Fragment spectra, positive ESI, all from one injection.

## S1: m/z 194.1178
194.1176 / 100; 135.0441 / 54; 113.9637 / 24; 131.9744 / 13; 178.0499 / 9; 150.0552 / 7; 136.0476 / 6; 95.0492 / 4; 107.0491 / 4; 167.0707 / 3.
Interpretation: Mass differences fit C3H9N to 135.0441. Fragment formulas: 150.0552 C8H8NO2+, 135.0441 C8H7O2+, 95.0492 C6H7O+. Ion C11H16NO2+, likely [M+H]+ of C11H15NO2; structure open. Elutes at 328 s.

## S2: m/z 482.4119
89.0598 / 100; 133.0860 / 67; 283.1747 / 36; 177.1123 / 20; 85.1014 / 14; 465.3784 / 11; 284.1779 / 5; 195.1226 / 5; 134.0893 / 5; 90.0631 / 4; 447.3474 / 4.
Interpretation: Not annotated. Elutes at 334 s.

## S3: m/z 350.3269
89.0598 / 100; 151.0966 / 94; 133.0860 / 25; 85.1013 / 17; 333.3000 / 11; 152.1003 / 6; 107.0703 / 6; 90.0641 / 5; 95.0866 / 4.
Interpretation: Mass differences fit NH3 to 333.3000. Main product ions: 333.3000 C19H41O4+, 151.0966 C6H15O4+, 107.0703 C4H11O3+, 95.0866 C7H11+, 85.1013 C6H13+. Tentatively 2-[2-(2-tridecoxyethoxy)ethoxy]ethanol, CCCCCCCCCCCCCOCCOCCOCCO or a related isomer (C19H40O4, [M+NH4]+). Elutes at 338 s.
Structure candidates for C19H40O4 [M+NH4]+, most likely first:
0.56 2-[2-(2-tridecoxyethoxy)ethoxy]ethanol, CCCCCCCCCCCCCOCCOCCOCCO
0.07 2-[2-[2-(11-methyldodecoxy)ethoxy]ethoxy]ethanol, CC(C)CCCCCCCCCCOCCOCCOCCO
0.37 other

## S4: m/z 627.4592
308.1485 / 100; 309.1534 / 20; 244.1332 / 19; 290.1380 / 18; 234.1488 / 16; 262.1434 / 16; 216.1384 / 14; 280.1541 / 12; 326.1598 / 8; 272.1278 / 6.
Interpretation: Ion formula probably C34H63N2O8+. A better scan would help confirm this. Elutes at 343 s.

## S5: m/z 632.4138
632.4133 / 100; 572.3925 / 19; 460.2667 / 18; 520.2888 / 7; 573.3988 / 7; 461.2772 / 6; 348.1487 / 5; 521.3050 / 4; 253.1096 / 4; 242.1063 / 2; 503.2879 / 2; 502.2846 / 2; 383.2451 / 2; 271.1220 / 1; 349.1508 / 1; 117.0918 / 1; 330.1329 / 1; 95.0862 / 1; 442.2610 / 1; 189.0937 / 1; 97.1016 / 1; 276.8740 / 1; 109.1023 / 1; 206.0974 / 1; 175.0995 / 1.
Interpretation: Mass differences fit C2H4O2 to 572.3925. Ion C34H59NNaO8+, likely [M+Na]+ of C34H59NO8; structure open. A better scan would help confirm this. Elutes at 345 s.

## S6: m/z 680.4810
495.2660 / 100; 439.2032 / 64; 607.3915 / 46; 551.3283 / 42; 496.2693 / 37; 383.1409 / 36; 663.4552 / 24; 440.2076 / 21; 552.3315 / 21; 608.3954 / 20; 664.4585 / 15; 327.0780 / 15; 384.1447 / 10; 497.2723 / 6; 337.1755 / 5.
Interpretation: Mass differences fit NH3 to 663.4552. Fragments: 663.4552 C42H64O4P+, 607.3915 C38H56O4P+, 551.3283 C34H48O4P+, 495.2660 C30H40O4P+, 439.2032 C26H32O4P+, 383.1409 C22H24O4P+. Likely Tris(2,4-di-tert-butylphenyl)phosphate, CC(C)(C)c1ccc(OP(=O)(Oc2ccc(C(C)(C)C)cc2C(C)(C)C)Oc2ccc(C(C)(C)C)cc2C(C)(C)C)c(C(C)(C)C)c1 (C42H63O4P, [M+NH4]+). Likely class: Organic phosphoric acids and derivatives. Elutes at 348 s.
Structure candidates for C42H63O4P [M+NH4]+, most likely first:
0.85 Tris(2,4-di-tert-butylphenyl)phosphate, CC(C)(C)c1ccc(OP(=O)(Oc2ccc(C(C)(C)C)cc2C(C)(C)C)Oc2ccc(C(C)(C)C)cc2C(C)(C)C)c(C(C)(C)C)c1
0.15 other

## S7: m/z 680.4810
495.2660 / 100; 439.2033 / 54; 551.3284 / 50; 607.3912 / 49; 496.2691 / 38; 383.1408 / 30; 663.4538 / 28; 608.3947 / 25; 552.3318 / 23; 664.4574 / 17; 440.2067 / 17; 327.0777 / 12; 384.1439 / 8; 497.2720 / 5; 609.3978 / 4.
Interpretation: Mass differences fit NH3 to 663.4538. Assigned ions: 663.4538 C42H64O4P+, 607.3912 C38H56O4P+, 551.3284 C34H48O4P+, 495.2660 C30H40O4P+, 439.2033 C26H32O4P+, 383.1408 C22H24O4P+. Likely Tris(2,4-di-tert-butylphenyl)phosphate, CC(C)(C)c1ccc(OP(=O)(Oc2ccc(C(C)(C)C)cc2C(C)(C)C)Oc2ccc(C(C)(C)C)cc2C(C)(C)C)c(C(C)(C)C)c1 (C42H63O4P, [M+NH4]+). Elutes at 354 s.
Structure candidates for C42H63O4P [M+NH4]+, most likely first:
0.86 Tris(2,4-di-tert-butylphenyl)phosphate, CC(C)(C)c1ccc(OP(=O)(Oc2ccc(C(C)(C)C)cc2C(C)(C)C)Oc2ccc(C(C)(C)C)cc2C(C)(C)C)c(C(C)(C)C)c1
0.14 other

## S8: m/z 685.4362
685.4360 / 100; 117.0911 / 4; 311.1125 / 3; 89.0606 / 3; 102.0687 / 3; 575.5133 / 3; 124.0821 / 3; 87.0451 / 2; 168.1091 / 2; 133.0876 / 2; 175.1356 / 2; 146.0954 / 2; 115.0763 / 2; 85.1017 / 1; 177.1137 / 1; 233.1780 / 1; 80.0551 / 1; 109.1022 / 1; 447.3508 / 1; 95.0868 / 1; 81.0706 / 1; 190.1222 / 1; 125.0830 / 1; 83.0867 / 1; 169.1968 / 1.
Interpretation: Ion formula C42H63NaO4P+; adduct and structure open. This ion alone may not settle the call. Elutes at 358 s.

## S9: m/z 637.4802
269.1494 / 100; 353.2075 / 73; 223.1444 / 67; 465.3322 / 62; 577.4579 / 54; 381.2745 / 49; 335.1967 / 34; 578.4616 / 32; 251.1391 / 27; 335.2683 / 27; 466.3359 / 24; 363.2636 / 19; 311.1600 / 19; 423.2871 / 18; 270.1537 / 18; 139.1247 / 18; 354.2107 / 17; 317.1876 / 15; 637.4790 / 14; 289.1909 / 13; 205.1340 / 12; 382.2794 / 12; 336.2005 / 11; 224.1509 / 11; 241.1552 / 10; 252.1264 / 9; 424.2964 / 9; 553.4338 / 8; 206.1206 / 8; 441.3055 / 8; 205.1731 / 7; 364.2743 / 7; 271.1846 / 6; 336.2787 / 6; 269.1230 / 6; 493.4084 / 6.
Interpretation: Mass differences fit C2H4O2 to 577.4579. Elutes at 358 s.

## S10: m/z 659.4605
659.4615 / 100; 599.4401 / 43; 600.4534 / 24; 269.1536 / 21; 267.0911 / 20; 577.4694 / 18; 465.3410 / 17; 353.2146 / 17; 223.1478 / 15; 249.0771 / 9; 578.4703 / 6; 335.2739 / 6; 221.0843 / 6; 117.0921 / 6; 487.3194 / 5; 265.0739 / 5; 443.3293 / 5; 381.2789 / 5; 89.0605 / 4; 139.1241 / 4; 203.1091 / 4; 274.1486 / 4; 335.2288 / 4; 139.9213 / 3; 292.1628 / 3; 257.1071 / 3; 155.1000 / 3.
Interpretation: Mass differences fit C2H4O2 to 599.4401. Elutes at 359 s.

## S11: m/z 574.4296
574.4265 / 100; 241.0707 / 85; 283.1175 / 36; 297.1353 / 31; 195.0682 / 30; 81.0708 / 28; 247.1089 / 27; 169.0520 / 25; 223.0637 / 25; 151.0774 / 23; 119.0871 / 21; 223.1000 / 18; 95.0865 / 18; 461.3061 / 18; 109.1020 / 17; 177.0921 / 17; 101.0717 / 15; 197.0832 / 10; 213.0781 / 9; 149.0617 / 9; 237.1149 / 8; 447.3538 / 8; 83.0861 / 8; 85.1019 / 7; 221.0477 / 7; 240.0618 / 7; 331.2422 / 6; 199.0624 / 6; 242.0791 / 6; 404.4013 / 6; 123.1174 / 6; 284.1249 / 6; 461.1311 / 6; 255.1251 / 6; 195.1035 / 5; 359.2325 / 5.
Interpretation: No annotation. Elutes at 362 s.

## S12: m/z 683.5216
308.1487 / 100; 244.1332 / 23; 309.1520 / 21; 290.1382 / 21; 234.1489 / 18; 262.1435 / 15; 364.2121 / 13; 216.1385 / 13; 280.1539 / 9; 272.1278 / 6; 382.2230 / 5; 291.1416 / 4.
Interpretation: Fragments: 308.1487 C16H22NO5+, 290.1382 C16H20NO4+, 244.1332 C15H18NO2+. Ion formula probably C38H71N2O8+. Elutes at 366 s.

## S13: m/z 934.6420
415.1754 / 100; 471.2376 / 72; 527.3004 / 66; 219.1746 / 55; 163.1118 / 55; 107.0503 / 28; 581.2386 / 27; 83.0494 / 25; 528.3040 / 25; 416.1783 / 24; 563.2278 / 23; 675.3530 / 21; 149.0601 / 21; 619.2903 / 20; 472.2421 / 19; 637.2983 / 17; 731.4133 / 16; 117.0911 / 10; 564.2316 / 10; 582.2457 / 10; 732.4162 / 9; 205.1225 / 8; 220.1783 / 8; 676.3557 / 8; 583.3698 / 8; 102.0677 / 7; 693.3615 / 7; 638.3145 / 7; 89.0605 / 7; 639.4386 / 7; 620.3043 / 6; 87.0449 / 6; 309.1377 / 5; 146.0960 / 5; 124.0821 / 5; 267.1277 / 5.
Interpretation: Fragments: 581.2386 C32H37O10+, 527.3004 C31H43O7+, 471.2376 C27H35O7+, 415.1754 C23H27O7+, 219.1746 C15H23O+, 163.1118 C11H15O+. Likely CC(C)(C)c1cc(CCC(=O)OCC(CO)(COC(=O)CCc2cc(C(C)(C)C)c(O)c(C(C)(C)C)c2)COC(=O)CCc2cc(C(C)(C)C)c(O)c(C(C)(C)C)c2)cc(C(C)(C)C)c1O (C56H84O10, [M+NH4]+). Elutes at 368 s.
Structure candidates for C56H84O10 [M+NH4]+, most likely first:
0.74 CC(C)(C)c1cc(CCC(=O)OCC(CO)(COC(=O)CCc2cc(C(C)(C)C)c(O)c(C(C)(C)C)c2)COC(=O)CCc2cc(C(C)(C)C)c(O)c(C(C)(C)C)c2)cc(C(C)(C)C)c1O
0.26 other

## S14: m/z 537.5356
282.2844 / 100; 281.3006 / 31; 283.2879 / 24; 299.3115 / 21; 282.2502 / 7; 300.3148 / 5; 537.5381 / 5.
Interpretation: Ion formula probably C34H69N2O2+. The call may need more than this one scan. Much of the strong signal is not assigned to this ion. Elutes at 369 s.

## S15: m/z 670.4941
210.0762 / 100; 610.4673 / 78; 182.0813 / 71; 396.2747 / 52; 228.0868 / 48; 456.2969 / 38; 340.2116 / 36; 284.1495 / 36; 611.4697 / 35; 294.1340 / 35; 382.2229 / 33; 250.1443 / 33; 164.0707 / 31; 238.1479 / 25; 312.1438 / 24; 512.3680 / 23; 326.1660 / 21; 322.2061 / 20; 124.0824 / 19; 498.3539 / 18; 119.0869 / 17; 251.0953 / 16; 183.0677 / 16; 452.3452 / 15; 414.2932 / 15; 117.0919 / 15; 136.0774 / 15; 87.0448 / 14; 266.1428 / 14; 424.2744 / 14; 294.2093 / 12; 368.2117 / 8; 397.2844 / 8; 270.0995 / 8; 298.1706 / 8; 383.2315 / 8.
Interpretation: Not annotated. Elutes at 369 s.

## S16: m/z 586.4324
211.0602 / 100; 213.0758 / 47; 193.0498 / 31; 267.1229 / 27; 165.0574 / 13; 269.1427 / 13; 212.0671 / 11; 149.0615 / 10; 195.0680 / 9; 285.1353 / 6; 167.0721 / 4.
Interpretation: Fragment formulas: 285.1353 C14H21O6+, 267.1229 C14H19O5+, 213.0758 C10H13O5+, 211.0602 C10H11O5+, 193.0498 C10H9O4+. Ion formula probably C32H60NO8+. Elutes at 370 s.

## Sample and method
Sample origin: Zea mays
Mass spectrometer: Q-Exactive
Preparation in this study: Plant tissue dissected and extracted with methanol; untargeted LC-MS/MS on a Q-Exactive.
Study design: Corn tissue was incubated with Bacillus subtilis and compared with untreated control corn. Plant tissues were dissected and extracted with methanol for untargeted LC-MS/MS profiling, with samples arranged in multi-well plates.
Material: corn plant tissue
Treatment: untreated control
Extract: methanol
Dataset: Corn-Bacillus Interaction V
Keywords: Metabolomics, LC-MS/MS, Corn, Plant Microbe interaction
